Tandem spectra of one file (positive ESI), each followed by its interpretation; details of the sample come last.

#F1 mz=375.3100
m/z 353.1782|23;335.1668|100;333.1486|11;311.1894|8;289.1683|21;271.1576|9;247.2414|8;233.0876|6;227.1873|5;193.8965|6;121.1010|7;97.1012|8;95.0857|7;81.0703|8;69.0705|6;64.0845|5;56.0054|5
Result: By mass alone: 121.1010 C9H13+, 97.1012 C7H13+, 95.0857 C7H11+, 81.0703 C6H9+, 69.0705 C5H9+. RT = 443 s

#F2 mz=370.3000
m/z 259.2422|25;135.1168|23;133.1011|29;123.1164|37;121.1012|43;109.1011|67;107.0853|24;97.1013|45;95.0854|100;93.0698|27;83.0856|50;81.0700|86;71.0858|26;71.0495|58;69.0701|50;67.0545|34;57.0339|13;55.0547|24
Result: By mass alone: 135.1168 C10H15+, 133.1011 C10H13+, 123.1164 C9H15+, 121.1012 C9H13+, 109.1011 C8H13+, 107.0853 C8H11+, 97.1013 C7H13+, 95.0854 C7H11+, 93.0698 C7H9+, 83.0856 C6H11+, 81.0700 C6H9+, 71.0858 C5H11+, 71.0495 C4H7O+, 69.0701 C5H9+, 67.0545 C5H7+, 57.0339 C3H5O+, 55.0547 C4H7+. RT = 445 s

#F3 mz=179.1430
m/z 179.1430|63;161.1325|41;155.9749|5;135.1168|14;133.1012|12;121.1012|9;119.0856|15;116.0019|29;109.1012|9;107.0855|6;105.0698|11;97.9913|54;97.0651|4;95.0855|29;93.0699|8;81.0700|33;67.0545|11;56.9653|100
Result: Ion formula C12H19O+; adduct and structure open. May be an in-source fragment. RT = 437 s

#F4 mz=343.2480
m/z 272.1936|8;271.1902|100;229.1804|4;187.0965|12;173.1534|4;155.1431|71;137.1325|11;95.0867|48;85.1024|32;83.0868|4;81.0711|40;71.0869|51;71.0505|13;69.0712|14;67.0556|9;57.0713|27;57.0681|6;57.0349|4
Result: Ion formula probably C19H35O5+. This ion alone may not settle the call. RT = 438 s

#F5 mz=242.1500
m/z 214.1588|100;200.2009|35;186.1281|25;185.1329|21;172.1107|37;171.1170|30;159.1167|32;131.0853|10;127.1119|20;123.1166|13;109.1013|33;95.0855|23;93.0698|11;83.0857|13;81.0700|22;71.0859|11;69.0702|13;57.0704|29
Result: By mass alone: 159.1167 C12H15+, 131.0853 C10H11+, 127.1119 C8H15O+, 123.1166 C9H15+, 109.1013 C8H13+, 95.0855 C7H11+, 93.0698 C7H9+, 83.0857 C6H11+, 81.0700 C6H9+, 71.0859 C5H11+, 69.0702 C5H9+, 57.0704 C4H9+. RT = 436 s

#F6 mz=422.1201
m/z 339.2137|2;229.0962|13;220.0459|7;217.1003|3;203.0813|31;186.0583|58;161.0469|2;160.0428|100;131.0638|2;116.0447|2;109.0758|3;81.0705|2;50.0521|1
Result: Ranked ion formulas (unconfirmed): C19H24N3O4S2+, score 0.85. Top candidate: [M+H]+ of C19H23N3O4S2. Under C19H24N3O4S2+: peaks explained: 229.0962 C13H13N2O2+, 220.0459 C8H14NO2S2+, 203.0813 C11H11N2O2+, 186.0583 C8H12NO2S+, 160.0428 C6H10NO2S+. RT = 439 s

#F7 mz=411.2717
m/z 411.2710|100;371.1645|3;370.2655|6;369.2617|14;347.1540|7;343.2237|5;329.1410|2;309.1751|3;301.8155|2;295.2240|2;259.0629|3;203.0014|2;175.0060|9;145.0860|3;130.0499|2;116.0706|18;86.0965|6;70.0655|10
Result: Losses from the precursor: C2H2O to 369.2617. By mass alone: 145.0860 C7H13O3+, 130.0499 C5H8NO3+, 116.0706 C5H10NO2+, 86.0965 C5H12N+, 70.0655 C4H8N+. Possible markers: 86.0965 (leucine or isoleucine immonium), 70.0655 (proline immonium). RT = 447 s

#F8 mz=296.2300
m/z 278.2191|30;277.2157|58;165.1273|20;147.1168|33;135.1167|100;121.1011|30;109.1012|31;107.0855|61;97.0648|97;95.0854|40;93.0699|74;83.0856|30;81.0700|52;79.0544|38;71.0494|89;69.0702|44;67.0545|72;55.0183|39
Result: Ion formula probably C18H31O3+. What was isolated is the M+1 isotope of that ion. RT = 437 s

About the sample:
Source given for the study: food fermentation metagenome
Acquired on: Q Exactive
Preparation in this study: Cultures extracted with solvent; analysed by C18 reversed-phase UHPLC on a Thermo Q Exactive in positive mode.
Sample metadata: method: C18 RP-UHPLC positive, Q Exactive
Title: cheese cultures - Jan 2018
Tags: cheese, bacteria, fungi, untargeted
